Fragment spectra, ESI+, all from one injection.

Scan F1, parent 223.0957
90.9899 | 4
91.0521 | 5
94.0411 | 4
105.0678 | 6
107.0505 | 4
115.0096 | 4
116.0568 | 3
121.0257 | 22
121.0639 | 4 [C8H9O+]
122.0649 | 3
123.0454 | 4
129.0664 | 4
135.0428 | 11 [C8H7O2+]
135.0820 | 7
136.0473 | 4
139.0383 | 34 [C7H7O3+]
140.0398 | 4
143.0829 | 3
149.0145 | 4
152.0450 | 26 [C8H8O3+•]
153.0538 | 29 [C8H9O3+]
154.0599 | 4
163.0750 | 34 [C10H11O2+]
164.0766 | 7
177.0423 | 3
181.0850 | 100 [C10H13O3+]
182.0864 | 14
194.9876 | 3
199.0767 | 4
Identity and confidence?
Ion formula C12H15O4+; adduct and structure open. It comes off at 4.6 min.
Ranked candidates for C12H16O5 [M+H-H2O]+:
  30% CMPF, CCCc1oc(CCC(=O)O)c(C(=O)O)c1C
  70% not listed

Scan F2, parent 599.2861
168.0671 | 5
180.1020 | 8
183.0570 | 5
184.0768 | 4
186.0759 | 5
187.0748 | 4 [C12H11O2+]
200.1295 | 4
208.0789 | 4
225.1011 | 6 [C14H13N2O+]
227.1146 | 7
236.1044 | 4
241.1251 | 5
243.1112 | 5 [C14H15N2O2+]
254.1055 | 5
255.1520 | 4 [C9H23N2O6+]
267.1118 | 7 [C16H15N2O2+]
281.1257 | 4 [C17H17N2O2+]
283.1394 | 4
285.1249 | 7 [C21H17O+]
285.1692 | 4
286.1305 | 6 [C19H16N3+]
287.1371 | 8 [C16H19N2O3+]
296.1310 | 11
297.1252 | 7 [C22H17O+]
299.1372 | 100 [C17H19N2O3+]
300.1434 | 16
301.1147 | 4
301.1440 | 5
303.1340 | 4
313.1145 | 4
313.1515 | 11 [C18H21N2O3+]
340.9564 | 4
477.2215 | 6 [C29H33O6+]
523.2439 | 4
582.2585 | 12 [C34H36N3O6+]
583.2797 | 4
Annotation?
Ion formula probably C34H39N4O6+. Likely class: Tetrapyrroles and derivatives. It comes off at 4.7 min.
Ranked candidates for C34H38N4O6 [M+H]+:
  30% CN1CCC23c4c5ccc(O)c4OC2C(=NN=C2CCC4(O)C6Cc7ccc(O)c8c7C4(CCN6C)C2O8)CCC3(O)C1C5
  8% C=CC1=C(C)C(=O)NC1=Cc1[nH]c(Cc2[nH]c(C=C3NC(=O)C(C)=C3C=C)c(C)c2CCC(=O)OC)c(CCC(=O)O)c1C
  6% C=CC1=C(C)C(=Cc2[nH]c(Cc3[nH]c(C=C4NC(=O)C(C)=C4C=C)c(C)c3CCC(=O)OC)c(CCC(=O)O)c2C)NC1=O
  56% not listed

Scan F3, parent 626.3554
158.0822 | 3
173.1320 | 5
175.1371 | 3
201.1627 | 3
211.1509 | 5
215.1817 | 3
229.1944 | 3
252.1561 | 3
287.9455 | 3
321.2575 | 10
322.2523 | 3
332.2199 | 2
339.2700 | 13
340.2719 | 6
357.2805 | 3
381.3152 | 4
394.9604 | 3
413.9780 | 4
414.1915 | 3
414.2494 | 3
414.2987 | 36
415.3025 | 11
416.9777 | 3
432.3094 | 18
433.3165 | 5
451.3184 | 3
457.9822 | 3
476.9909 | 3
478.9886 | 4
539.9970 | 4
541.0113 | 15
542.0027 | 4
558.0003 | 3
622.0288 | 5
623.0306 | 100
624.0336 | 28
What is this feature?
C32H52NO11+; most likely C32H51NO11 as [M+H]+. No structure assigned. Much of the strong signal is not assigned to this ion. It comes off at 4.8 min.

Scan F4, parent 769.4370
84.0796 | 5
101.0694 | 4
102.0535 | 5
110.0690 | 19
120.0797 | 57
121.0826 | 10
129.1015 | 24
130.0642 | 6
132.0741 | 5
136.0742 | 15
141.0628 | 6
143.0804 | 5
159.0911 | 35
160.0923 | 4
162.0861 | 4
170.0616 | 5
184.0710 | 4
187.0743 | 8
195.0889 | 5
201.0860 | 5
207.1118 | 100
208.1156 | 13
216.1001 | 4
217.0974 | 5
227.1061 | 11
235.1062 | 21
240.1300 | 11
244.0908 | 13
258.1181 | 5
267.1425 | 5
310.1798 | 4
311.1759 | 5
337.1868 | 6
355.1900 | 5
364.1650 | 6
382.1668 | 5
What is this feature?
Small ions: 130.0642 C9H8N+, 129.1015 C6H13N2O+, 120.0797 C8H10N+, 102.0535 C4H8NO2+, 84.0796 C5H10N+. Commonly read as 120.0797 (phenylalanine immonium), though other structures fit. No formula scored well. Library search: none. It comes off at 4.9 min.

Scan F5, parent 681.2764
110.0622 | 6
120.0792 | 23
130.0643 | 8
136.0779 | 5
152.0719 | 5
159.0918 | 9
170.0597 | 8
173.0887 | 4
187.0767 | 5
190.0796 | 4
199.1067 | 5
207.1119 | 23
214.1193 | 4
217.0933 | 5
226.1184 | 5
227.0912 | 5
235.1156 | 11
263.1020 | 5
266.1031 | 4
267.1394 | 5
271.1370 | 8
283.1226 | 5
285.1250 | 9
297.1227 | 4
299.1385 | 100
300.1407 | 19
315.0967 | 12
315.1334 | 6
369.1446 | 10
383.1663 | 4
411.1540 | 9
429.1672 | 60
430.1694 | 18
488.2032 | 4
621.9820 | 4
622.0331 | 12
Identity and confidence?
Small ions: 130.0643 C9H8N+, 120.0792 C8H10N+. Commonly read as 120.0792 (phenylalanine immonium), though other structures fit. No formula scored well. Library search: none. It comes off at 4.9 min.

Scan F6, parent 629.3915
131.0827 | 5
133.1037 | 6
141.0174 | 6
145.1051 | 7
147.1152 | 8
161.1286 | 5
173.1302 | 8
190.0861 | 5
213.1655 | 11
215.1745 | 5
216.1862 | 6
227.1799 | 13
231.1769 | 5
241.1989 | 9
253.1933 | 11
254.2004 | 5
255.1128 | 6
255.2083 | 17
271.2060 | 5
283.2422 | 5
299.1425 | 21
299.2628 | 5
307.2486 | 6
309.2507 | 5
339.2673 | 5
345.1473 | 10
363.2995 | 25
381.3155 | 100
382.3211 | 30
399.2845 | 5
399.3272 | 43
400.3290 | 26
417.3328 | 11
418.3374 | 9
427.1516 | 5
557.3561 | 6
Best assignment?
C33H57O11+; most likely C33H56O11 as [M+H]+. No structure assigned. It comes off at 4.9 min.

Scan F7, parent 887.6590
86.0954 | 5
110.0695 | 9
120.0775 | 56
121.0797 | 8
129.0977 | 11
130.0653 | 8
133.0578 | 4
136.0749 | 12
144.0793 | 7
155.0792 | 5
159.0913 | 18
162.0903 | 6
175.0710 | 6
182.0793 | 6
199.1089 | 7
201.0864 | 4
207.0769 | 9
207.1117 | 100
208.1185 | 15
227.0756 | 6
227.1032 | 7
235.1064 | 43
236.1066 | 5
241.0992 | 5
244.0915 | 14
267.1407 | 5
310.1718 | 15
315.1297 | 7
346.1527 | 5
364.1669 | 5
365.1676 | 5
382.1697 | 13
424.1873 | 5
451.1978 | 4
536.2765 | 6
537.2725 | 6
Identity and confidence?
Small ions: 144.0793 C10H10N+, 136.0749 C8H10NO+, 86.0954 C5H12N+. No formula scored well. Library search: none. It comes off at 5.0 min.

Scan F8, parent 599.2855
225.1046 | 4
227.1153 | 6 [C14H15N2O+]
239.1166 | 3
241.1322 | 4
243.1120 | 6 [C14H15N2O2+]
255.1144 | 6 [C20H15+]
257.1270 | 2
267.1112 | 9 [C16H15N2O2+]
271.1440 | 2
282.1094 | 7 [C17H16NO3+]
285.1224 | 36 [C16H17N2O3+]
286.1264 | 7
297.1231 | 3
299.1378 | 100 [C17H19N2O3+]
300.1440 | 23
301.1539 | 23 [C17H21N2O3+]
302.1576 | 6
303.1289 | 5 [C11H19N4O6+]
313.1538 | 54 [C18H21N2O3+]
314.1574 | 12
315.1708 | 9
344.1748 | 2
390.1847 | 3
404.1984 | 5 [C29H26NO+]
417.2019 | 2
445.1995 | 6 [C28H29O5+]
476.2177 | 13 [C32H30NO3+]
477.2239 | 15
478.2336 | 6 [C32H32NO3+]
490.2132 | 4
491.2209 | 3
509.2328 | 2
564.2462 | 3
582.2608 | 19
583.2686 | 6
599.2849 | 18 [C34H39N4O6+ (precursor)]
Which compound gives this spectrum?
Tentatively C=CC1=C(C)C(=Cc2[nH]c(Cc3[nH]c(C=C4NC(=O)C(C)=C4C=C)c(C)c3CCC(=O)O)c(CCC(=O)OC)c2C)NC1=O or a related isomer (C34H38N4O6, [M+H]+). Likely class: Tetrapyrroles and derivatives. It comes off at 5.1 min.
Ranked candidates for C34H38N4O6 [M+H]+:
  10% C=CC1=C(C)C(=Cc2[nH]c(Cc3[nH]c(C=C4NC(=O)C(C)=C4C=C)c(C)c3CCC(=O)O)c(CCC(=O)OC)c2C)NC1=O
  4% C=CC1=C(C)C(=O)NC1=Cc1[nH]c(Cc2[nH]c(C=C3NC(=O)C(C)=C3C=C)c(C)c2CCC(=O)OC)c(CCC(=O)O)c1C
  86% not listed

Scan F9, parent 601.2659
95.0881 | 3
174.0846 | 5
212.0929 | 3
239.1089 | 3
243.1185 | 6
255.0195 | 3
267.1104 | 5 [C16H15N2O2+]
271.1476 | 3
282.1137 | 7
285.1232 | 15 [C19H15N3+•]
286.1305 | 9 [C19H16N3+]
297.1253 | 3
298.1260 | 4
299.1386 | 100 [C17H19N2O3+]
300.1404 | 22
301.1519 | 12 [C17H21N2O3+]
302.1593 | 3
303.1286 | 4 [C11H19N4O6+]
304.1157 | 3
311.1294 | 3
313.1536 | 11 [C18H21N2O3+]
337.2086 | 4
344.1756 | 5
404.1836 | 4
445.1879 | 4
464.1802 | 4
476.2170 | 7
477.2259 | 12
478.2269 | 12
479.2476 | 3
520.2371 | 4
564.2513 | 5
581.2310 | 3
582.2462 | 6
583.2651 | 4
599.2891 | 7
Annotation?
C33H37N4O7+; most likely C33H36N4O7 as [M+H]+. No structure assigned. Likely class: Tetrapyrroles and derivatives. A better scan would help confirm this. It comes off at 5.1 min.
Ranked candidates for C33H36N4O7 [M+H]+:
  4% C=CC1=C(C)C(=Cc2[nH]c(Cc3[nH]c(C=C4NC(=O)C(C)=C4C=C)c(C)c3CCC(=O)O)c(CCC(=O)O)c2C)[NH+]([O-])C1=O
  3% C=CC1=C(C)C(=Cc2[nH]c(Cc3[nH]c(C4OC45NC(=O)C(C)=C5C=C)c(C)c3CCC(=O)O)c(CCC(=O)O)c2C)NC1=O
  3% C=CC1=C(C)C(=Cc2[nH]c(Cc3[nH]c(C=C4NC(=O)C(C)=C4C4CO4)c(C)c3CCC(=O)O)c(CCC(=O)O)c2C)NC1=O (in silico)
  90% not listed

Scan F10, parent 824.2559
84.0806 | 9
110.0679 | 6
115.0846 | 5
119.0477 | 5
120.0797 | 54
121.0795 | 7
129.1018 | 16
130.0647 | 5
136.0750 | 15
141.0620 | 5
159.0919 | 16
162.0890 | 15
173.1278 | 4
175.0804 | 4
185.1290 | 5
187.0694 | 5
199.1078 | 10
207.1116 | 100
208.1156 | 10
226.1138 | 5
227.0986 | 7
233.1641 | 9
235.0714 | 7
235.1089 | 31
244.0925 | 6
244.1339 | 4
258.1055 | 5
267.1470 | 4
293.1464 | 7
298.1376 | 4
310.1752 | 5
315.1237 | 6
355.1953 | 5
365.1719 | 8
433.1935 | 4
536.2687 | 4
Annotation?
Small ions: 136.0750 C8H10NO+, 129.1018 C6H13N2O+, 120.0797 C8H10N+, 84.0806 C5H10N+. Commonly read as 120.0797 (phenylalanine immonium), though other structures fit. No formula scored well. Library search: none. It comes off at 5.2 min.

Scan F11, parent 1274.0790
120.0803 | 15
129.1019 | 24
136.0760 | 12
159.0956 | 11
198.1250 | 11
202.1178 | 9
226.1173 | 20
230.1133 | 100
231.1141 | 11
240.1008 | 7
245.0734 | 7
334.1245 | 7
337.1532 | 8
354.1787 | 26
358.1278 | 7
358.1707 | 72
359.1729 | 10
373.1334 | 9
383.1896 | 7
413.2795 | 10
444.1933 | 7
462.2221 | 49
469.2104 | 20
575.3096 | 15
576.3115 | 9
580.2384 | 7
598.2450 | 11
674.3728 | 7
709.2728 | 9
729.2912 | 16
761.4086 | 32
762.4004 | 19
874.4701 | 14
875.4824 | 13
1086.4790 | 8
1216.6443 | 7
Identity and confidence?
Small ions: 129.1019 C6H13N2O+, 120.0803 C8H10N+. Commonly read as 120.0803 (phenylalanine immonium), though other structures fit. No formula scored well. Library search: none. It comes off at 5.2 min.

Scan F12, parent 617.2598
194.1114 | 7 [C6H16N3O4+]
226.1084 | 7
227.1144 | 9
269.1260 | 8 [C16H17N2O2+]
284.1222 | 6 [C12H18N3O5+]
285.1209 | 22 [C16H17N2O3+]
287.1402 | 10 [C21H19O+]
297.1235 | 87 [C20H15N3+•]
298.1349 | 12
299.1397 | 34
300.1402 | 17 [C12H20N4O5+•]
301.1241 | 6
313.1186 | 61
314.1179 | 8
315.1332 | 9 [C17H19N2O4+]
317.1210 | 8
411.9723 | 6
448.1885 | 8 [C30H26NO3+]
455.9859 | 8
462.1985 | 6 [C26H28N3O5+]
477.9890 | 6
492.2370 | 7
493.2570 | 6
539.2224 | 6
540.0159 | 16
544.2303 | 9 [C32H34NO7+]
553.2418 | 9 [C32H33N4O5+]
558.0176 | 8
581.2374 | 67 [C33H33N4O6+]
582.2462 | 32 [C33H34N4O6+•]
583.2542 | 7
598.2339 | 6
599.2502 | 100
600.2482 | 34
601.2618 | 14
617.2614 | 14 [C33H37N4O8+ (precursor)]
Which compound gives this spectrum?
Ion formula probably C33H37N4O8+. A better scan would help confirm this. It comes off at 5.2 min.

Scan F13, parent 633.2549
187.0855 | 3
190.0848 | 5 [C11H12NO2+]
205.0973 | 6
207.1131 | 2
229.0965 | 3
255.1114 | 10 [C15H15N2O2+]
271.1062 | 4
271.1429 | 3
273.1221 | 4
283.1075 | 4
285.1224 | 5 [C16H17N2O3+]
286.1299 | 6
287.1370 | 2
297.1227 | 2
299.1379 | 100 [C17H19N2O3+]
300.1417 | 19
301.1189 | 9
315.1325 | 2
317.1112 | 4
326.1252 | 4
327.1327 | 10 [C18H19N2O4+]
328.1384 | 2
369.1443 | 2
399.1552 | 3
411.1529 | 3
427.1488 | 13
428.1521 | 3
429.1639 | 12 [C22H25N2O7+]
430.1656 | 3
633.2556 | 24 [C33H37N4O9+ (precursor)]
Identity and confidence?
Ion formula probably C33H37N4O9+. It comes off at 5.2 min.

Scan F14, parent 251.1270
82.9825 | 4
105.0718 | 7
111.0411 | 5
121.0269 | 14 [C7H5O2+]
135.0067 | 5
135.0427 | 68 [C8H7O2+]
136.0469 | 10
139.0375 | 49 [C7H7O3+]
140.0392 | 4
147.9643 | 4
153.0178 | 4 [C7H5O4+]
153.0536 | 75 [C8H9O3+]
154.0591 | 5
155.0659 | 4
163.1076 | 4
191.1075 | 5
209.1153 | 100 [C12H17O3+]
210.1209 | 7
211.1303 | 4
What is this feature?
C14H19O4+; most likely C14H18O4 as [M+H]+. No structure assigned. It comes off at 5.4 min.

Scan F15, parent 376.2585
125.0678 | 3
126.0530 | 4
191.1157 | 3 [C11H15N2O+]
208.1423 | 9 [C11H18N3O+]
209.1279 | 31 [C11H17N2O2+]
210.1155 | 4
218.1278 | 9 [C12H16N3O+]
219.1143 | 4
260.2357 | 1
262.2532 | 12
263.2539 | 2
274.1938 | 2
275.1737 | 14 [C16H23N2O2+]
276.1759 | 2
292.2006 | 40 [C16H26N3O2+]
293.1865 | 23
294.1923 | 3
302.1859 | 47
303.1888 | 8
343.2259 | 2
358.2490 | 4
376.2585 | 100 [C21H34N3O3+ (precursor)]
Identity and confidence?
Tentatively CC(C)(C)C(=O)Nc1cc(NC(=O)C(C)(C)C)cc(NC(=O)C(C)(C)C)c1 (C21H33N3O3, [M+H]+). Likely class: Benzene and substituted derivatives. It comes off at 5.5 min.
Ranked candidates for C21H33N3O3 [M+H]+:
  70% CC(C)(C)C(=O)Nc1cc(NC(=O)C(C)(C)C)cc(NC(=O)C(C)(C)C)c1
  30% not listed

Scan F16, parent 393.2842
209.1279 | 8 [C11H17N2O2+]
218.1254 | 2
275.1752 | 3
292.1998 | 14 [C16H26N3O2+]
293.1883 | 6
302.1848 | 17 [C19H26O3+•]
303.1867 | 2
358.2489 | 2
376.2580 | 100 [C21H34N3O3+]
377.2609 | 21
378.2639 | 2
Annotation?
Tentatively CC(C)(C)C(=O)Nc1cc(NC(=O)C(C)(C)C)cc(NC(=O)C(C)(C)C)c1 (C21H33N3O3, [M+NH4]+). Likely class: Benzene and substituted derivatives. It comes off at 5.5 min.
Ranked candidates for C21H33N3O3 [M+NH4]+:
  67% CC(C)(C)C(=O)Nc1cc(NC(=O)C(C)(C)C)cc(NC(=O)C(C)(C)C)c1
  5% N-[3,5-bis(2-methylbutanoylamino)phenyl]-2-methylbutanamide, CCC(C)C(=O)Nc1cc(NC(=O)C(C)CC)cc(NC(=O)C(C)CC)c1
  28% not listed

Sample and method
Source: Homo sapiens
Mass spectrometer: maXis
Run details: material: plasma
Study: S aureus infection biomarkers
Accession: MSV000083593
